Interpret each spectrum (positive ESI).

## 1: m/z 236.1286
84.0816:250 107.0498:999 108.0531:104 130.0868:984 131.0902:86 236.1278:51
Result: Likely formula C13H17NO3 ([M+H]+, ion C13H18NO3+). RT 1.1 min.

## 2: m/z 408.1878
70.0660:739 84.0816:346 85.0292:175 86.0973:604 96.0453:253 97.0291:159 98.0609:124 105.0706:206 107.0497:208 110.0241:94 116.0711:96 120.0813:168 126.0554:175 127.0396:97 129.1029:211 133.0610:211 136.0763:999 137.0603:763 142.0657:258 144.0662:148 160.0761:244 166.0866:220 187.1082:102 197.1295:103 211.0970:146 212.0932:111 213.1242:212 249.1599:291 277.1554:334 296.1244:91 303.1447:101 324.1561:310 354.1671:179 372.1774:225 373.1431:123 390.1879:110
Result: Ion formula probably C17H30NO10+. This scan alone may not settle the call. RT 1.2 min.

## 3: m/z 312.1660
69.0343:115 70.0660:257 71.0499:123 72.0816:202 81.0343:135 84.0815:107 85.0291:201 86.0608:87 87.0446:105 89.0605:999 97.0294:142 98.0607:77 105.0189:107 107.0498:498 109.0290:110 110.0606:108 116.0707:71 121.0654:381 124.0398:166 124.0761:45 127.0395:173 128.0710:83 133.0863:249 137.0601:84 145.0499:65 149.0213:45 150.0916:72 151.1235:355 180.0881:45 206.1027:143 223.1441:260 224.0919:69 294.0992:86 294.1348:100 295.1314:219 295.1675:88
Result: Ion formula probably C12H26NO8+. RT 1.0 min.

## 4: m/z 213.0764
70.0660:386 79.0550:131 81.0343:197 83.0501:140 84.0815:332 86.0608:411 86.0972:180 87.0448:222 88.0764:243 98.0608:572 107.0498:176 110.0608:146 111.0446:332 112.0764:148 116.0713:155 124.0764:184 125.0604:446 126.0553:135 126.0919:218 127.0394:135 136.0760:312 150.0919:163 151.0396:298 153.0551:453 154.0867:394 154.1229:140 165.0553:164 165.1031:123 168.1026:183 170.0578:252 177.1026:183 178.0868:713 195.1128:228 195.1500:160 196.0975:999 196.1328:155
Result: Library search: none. Formula: undetermined. Losses from the precursor: C2H4O2 to 153.0551, C5H8O4 to 81.0343. Low-mass fragments fit 153.0551 C8H9O3+, 125.0604 C7H9O2+, 111.0446 C6H7O2+. RT 1.2 min.

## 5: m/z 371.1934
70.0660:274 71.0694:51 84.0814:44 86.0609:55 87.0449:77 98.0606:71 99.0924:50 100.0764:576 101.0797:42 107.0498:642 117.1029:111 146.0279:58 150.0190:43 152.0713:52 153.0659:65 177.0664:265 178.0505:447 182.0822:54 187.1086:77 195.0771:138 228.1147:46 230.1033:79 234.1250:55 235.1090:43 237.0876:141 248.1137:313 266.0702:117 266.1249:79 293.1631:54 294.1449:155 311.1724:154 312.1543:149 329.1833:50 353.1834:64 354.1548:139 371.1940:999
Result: Ion formula probably C16H27N4O6+. RT 1.1 min.

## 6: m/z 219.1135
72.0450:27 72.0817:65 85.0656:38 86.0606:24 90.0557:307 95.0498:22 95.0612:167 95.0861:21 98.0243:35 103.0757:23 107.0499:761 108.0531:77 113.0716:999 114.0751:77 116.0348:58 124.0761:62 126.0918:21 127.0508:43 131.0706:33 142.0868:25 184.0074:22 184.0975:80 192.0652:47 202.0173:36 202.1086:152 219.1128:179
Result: Likely formula C12H14N2O2 ([M+H]+, ion C12H15N2O2+). RT 1.1 min.

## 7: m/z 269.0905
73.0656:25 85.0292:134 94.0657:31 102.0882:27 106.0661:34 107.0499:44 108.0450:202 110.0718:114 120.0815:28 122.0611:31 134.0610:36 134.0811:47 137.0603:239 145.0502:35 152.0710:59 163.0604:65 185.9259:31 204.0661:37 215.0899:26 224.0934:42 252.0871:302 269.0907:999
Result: Ion formula probably C10H18KN2O4+. This ion alone may not settle the call. RT 1.0 min.

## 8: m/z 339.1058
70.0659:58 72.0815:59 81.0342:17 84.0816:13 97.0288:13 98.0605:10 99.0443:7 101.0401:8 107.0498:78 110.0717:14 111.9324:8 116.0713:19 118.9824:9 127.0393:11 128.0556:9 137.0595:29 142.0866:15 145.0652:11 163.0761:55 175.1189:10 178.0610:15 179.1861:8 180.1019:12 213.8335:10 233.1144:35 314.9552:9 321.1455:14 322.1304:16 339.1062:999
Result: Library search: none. Formula: undetermined. Low-mass fragments fit 107.0498 C7H7O+, 72.0815 C4H10N+, 70.0659 C4H8N+. Commonly read as 70.0659 (proline immonium), though other structures fit. RT 1.0 min.

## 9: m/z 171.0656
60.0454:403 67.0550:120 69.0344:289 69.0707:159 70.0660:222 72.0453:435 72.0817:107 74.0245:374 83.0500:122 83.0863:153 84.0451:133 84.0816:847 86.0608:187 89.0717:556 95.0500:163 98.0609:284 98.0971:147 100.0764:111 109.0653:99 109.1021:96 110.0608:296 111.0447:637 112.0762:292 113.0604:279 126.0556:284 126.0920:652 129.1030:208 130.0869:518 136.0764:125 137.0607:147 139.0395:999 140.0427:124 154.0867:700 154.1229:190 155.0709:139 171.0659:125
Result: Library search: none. Formula: undetermined. Losses from the precursor: CH4O to 139.0395, C2H4O2 to 111.0447. Low-mass fragments fit 139.0395 C7H7O3+, 111.0447 C6H7O2+, 89.0717 C3H9N2O+. RT 1.0 min.

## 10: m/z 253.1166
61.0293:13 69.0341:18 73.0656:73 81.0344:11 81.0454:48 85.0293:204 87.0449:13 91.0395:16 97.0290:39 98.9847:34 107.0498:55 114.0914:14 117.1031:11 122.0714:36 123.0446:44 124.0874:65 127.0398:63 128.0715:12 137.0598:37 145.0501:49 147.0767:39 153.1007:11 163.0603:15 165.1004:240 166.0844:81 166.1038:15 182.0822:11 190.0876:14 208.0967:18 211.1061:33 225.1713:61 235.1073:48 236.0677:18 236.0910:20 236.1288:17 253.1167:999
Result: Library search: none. Ranked ion formulas (unconfirmed): C10H18N2NaO4+ (75% of fragment height). Losses from the precursor: H2O to 235.1073, C2H2O to 211.1061. Low-mass fragments fit 124.0874 C6H10N3+, 85.0293 C4H5O2+, 73.0656 C4H9O+. RT 1.0 min.

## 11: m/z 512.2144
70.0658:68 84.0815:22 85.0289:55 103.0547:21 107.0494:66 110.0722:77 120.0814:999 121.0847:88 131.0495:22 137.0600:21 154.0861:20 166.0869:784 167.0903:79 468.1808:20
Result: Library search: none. Formula: undetermined. Low-mass fragments fit 120.0814 C8H10N+, 110.0722 C5H8N3+, 70.0658 C4H8N+. Commonly read as 120.0814 (phenylalanine immonium), though other structures fit. RT 1.2 min.

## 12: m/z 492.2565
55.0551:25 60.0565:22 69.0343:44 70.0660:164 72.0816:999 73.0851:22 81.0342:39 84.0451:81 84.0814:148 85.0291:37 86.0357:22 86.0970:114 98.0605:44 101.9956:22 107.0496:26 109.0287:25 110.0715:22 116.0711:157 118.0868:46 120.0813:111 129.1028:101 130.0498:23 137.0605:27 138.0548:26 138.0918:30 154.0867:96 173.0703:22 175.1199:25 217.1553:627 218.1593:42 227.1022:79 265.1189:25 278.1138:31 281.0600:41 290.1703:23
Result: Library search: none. Ranked ion formulas (unconfirmed): C21H38N3O10+ (87% of fragment height). Low-mass fragments fit 116.0711 C5H10NO2+, 72.0816 C4H10N+, 70.0660 C4H8N+. Commonly read as 70.0660 (proline immonium), though other structures fit. RT 1.1 min.

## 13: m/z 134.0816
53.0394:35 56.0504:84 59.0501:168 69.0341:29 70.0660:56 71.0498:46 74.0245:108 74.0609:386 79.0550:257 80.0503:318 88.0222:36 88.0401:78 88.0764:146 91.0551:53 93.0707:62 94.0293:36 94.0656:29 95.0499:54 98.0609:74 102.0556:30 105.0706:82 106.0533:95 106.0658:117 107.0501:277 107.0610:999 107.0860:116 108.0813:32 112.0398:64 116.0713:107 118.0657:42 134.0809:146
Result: Likely formula C5H11NO3 ([M+H]+, ion C5H12NO3+). RT 1.1 min.

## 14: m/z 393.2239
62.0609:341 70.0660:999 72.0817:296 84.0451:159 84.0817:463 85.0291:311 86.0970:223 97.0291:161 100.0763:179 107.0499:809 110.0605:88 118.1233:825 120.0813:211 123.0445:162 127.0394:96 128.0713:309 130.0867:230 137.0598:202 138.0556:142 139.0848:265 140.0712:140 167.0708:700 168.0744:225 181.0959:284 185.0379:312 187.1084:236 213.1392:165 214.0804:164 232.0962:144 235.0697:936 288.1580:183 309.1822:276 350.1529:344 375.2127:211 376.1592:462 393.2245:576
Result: Ion formula probably C17H33N2O8+. This ion alone may not settle the call. RT 1.1 min.

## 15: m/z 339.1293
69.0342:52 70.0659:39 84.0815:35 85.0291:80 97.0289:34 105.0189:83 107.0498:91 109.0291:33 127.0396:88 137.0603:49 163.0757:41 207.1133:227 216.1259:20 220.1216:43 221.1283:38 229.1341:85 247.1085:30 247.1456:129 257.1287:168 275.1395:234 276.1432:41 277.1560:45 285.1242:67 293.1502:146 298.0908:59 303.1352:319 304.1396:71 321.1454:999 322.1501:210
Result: Composition C13H23O10+; not identified further. This ion alone may not settle the call. RT 1.2 min.

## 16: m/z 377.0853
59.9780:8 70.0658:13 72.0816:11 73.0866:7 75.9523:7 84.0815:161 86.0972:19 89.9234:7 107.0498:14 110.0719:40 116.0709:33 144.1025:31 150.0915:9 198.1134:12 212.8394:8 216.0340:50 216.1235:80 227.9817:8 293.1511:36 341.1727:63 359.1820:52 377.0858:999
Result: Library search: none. Formula: undetermined. Low-mass fragments fit 116.0709 C5H10NO2+, 110.0719 C5H8N3+, 84.0815 C5H10N+. Commonly read as 110.0719 (histidine immonium), 84.0815 (lysine or pipecolate immonium), though other structures fit. RT 1.1 min.

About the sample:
Species: Cyrtopodium glutiniferum
Mass spectrometer: Q Exactive Plus
Preparation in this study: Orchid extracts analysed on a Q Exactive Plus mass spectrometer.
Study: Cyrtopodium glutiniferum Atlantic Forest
